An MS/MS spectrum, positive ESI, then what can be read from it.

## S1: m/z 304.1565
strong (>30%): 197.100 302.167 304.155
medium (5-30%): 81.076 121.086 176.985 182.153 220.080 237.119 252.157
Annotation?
Low-mass fragments fit 121.086 C5H13O3+. RT = 3.4 min

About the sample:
Species: Homo sapiens
MS platform: maXis
Preparation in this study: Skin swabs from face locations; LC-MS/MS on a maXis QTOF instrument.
Material: facial skin swab
Time: day 14, 88 hours after use
Treatment: Colgate facial cleanser
Study: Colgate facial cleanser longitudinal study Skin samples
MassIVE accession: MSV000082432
